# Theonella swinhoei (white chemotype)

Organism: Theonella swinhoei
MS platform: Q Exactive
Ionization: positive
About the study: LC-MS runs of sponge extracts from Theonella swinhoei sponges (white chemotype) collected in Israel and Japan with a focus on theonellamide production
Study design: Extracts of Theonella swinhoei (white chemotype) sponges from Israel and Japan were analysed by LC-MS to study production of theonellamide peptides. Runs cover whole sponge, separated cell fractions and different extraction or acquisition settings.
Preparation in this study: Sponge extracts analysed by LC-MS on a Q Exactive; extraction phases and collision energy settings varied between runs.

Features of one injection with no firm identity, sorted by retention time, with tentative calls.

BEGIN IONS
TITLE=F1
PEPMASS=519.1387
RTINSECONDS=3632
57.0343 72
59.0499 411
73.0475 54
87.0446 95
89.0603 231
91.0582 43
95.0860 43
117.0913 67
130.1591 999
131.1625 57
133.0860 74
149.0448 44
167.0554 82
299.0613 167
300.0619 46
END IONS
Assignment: Low-mass fragments fit 130.1591 C8H20N+, 117.0913 C6H13O2+, 89.0603 C4H9O2+, 87.0446 C4H7O2+, 59.0499 C3H7O+, 57.0343 C3H5O+. Possible markers: 89.0603 (polyethylene glycol unit).

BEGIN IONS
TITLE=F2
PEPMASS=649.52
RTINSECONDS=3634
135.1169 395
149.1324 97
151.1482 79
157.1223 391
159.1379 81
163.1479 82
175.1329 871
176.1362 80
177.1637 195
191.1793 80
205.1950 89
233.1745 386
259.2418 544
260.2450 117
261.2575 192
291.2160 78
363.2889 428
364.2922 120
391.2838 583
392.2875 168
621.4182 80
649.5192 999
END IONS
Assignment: Low-mass fragments fit 151.1482 C11H19+, 135.1169 C10H15+.

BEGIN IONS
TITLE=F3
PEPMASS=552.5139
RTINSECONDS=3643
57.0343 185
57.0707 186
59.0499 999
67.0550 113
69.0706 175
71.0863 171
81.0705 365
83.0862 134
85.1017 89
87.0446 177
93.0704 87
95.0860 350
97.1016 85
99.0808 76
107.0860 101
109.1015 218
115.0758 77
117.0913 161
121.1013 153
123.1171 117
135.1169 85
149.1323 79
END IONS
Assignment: Low-mass fragments fit 135.1169 C10H15+, 123.1171 C9H15+, 121.1013 C9H13+, 117.0913 C6H13O2+, 115.0758 C6H11O2+, 109.1015 C8H13+, 107.0860 C8H11+, 99.0808 C6H11O+, 97.1016 C7H13+, 95.0860 C7H11+, 93.0704 C7H9+, 87.0446 C4H7O2+, 85.1017 C6H13+, 83.0862 C6H11+, 81.0705 C6H9+, 71.0863 C5H11+, 69.0706 C5H9+, 67.0550 C5H7+, 59.0499 C3H7O+, 57.0707 C4H9+, 57.0343 C3H5O+.

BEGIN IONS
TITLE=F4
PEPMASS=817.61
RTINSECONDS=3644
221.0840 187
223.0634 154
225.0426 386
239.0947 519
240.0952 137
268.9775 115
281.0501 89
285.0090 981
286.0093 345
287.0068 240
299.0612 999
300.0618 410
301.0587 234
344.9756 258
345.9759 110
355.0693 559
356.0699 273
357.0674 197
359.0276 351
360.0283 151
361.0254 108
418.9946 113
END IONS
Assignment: Likely siloxane background ion.

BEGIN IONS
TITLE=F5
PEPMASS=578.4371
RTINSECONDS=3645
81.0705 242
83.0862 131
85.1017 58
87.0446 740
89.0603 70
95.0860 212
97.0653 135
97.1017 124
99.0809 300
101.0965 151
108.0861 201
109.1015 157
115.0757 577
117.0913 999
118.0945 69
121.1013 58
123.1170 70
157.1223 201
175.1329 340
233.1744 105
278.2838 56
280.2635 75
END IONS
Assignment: Low-mass fragments fit 123.1170 C9H15+, 121.1013 C9H13+, 117.0913 C6H13O2+, 115.0757 C6H11O2+, 109.1015 C8H13+, 101.0965 C6H13O+, 99.0809 C6H11O+, 97.1017 C7H13+, 97.0653 C6H9O+, 95.0860 C7H11+, 89.0603 C4H9O2+, 87.0446 C4H7O2+, 85.1017 C6H13+, 83.0862 C6H11+, 81.0705 C6H9+.

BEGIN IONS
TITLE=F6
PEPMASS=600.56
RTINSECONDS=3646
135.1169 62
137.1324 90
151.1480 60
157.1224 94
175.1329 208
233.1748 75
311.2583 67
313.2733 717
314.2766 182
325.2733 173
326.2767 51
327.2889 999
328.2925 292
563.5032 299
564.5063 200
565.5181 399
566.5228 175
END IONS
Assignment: Low-mass fragments fit 137.1324 C10H17+, 135.1169 C10H15+.

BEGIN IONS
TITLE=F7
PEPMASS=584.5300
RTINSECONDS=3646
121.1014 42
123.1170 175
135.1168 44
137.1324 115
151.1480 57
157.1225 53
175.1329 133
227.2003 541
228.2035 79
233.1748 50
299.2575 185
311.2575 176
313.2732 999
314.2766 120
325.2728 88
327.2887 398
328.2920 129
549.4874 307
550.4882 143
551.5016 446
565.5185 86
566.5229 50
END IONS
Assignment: Low-mass fragments fit 137.1324 C10H17+, 123.1170 C9H15+.

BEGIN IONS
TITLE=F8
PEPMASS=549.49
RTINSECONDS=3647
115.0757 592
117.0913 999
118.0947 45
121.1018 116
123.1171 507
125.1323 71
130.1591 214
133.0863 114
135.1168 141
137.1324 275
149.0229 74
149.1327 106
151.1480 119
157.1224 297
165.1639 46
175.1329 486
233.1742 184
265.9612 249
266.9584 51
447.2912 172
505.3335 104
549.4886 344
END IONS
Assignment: Low-mass fragments fit 149.1327 C11H17+, 137.1324 C10H17+, 135.1168 C10H15+, 130.1591 C8H20N+, 123.1171 C9H15+, 121.1018 C9H13+, 117.0913 C6H13O2+, 115.0757 C6H11O2+.

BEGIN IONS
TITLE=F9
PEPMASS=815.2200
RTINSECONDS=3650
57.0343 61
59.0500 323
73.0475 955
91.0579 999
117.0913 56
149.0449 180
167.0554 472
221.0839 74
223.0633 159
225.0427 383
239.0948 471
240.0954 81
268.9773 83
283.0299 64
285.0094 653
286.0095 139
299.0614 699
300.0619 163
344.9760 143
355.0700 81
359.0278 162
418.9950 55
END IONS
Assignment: Low-mass fragments fit 117.0913 C6H13O2+, 59.0500 C3H7O+, 57.0343 C3H5O+.

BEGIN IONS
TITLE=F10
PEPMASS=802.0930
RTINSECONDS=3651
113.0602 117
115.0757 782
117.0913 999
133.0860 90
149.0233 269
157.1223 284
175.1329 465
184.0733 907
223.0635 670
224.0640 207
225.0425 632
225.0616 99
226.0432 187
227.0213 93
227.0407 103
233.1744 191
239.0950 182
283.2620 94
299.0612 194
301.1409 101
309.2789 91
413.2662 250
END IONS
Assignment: Low-mass fragments fit 117.0913 C6H13O2+, 115.0757 C6H11O2+, 113.0602 C6H9O2+.

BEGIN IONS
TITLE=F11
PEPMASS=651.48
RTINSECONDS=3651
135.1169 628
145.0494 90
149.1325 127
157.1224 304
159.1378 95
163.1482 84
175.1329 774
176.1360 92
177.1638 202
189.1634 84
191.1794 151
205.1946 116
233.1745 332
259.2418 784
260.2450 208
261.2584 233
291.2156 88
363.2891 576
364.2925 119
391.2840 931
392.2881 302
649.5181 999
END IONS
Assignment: Low-mass fragments fit 163.1482 C12H19+, 149.1325 C11H17+, 135.1169 C10H15+.

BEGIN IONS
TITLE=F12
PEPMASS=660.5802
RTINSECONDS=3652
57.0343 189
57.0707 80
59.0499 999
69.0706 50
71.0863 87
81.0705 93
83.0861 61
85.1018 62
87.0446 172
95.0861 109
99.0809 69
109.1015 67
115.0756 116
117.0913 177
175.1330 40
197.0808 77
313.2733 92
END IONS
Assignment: Low-mass fragments fit 117.0913 C6H13O2+, 109.1015 C8H13+, 99.0809 C6H11O+, 95.0861 C7H11+, 87.0446 C4H7O2+, 85.1018 C6H13+, 83.0861 C6H11+, 81.0705 C6H9+, 71.0863 C5H11+, 59.0499 C3H7O+, 57.0707 C4H9+, 57.0343 C3H5O+.

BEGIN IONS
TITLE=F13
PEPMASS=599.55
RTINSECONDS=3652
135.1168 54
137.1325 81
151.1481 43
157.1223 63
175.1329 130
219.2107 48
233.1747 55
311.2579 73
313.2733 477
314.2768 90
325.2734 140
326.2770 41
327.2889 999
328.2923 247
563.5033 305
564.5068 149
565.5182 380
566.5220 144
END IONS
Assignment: Low-mass fragments fit 137.1325 C10H17+, 135.1168 C10H15+.

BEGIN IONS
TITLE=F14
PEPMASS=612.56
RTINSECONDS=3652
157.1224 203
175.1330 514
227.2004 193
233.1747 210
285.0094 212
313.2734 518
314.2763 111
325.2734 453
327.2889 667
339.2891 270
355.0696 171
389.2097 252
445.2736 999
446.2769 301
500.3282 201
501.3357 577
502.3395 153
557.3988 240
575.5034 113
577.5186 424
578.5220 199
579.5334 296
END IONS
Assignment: No annotation.

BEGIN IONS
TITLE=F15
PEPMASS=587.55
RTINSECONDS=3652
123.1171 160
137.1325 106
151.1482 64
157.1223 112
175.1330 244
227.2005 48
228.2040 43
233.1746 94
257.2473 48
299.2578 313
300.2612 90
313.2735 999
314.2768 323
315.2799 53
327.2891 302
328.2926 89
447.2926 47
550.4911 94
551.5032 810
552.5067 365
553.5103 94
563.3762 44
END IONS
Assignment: Low-mass fragments fit 151.1482 C11H19+, 137.1325 C10H17+, 123.1171 C9H15+.
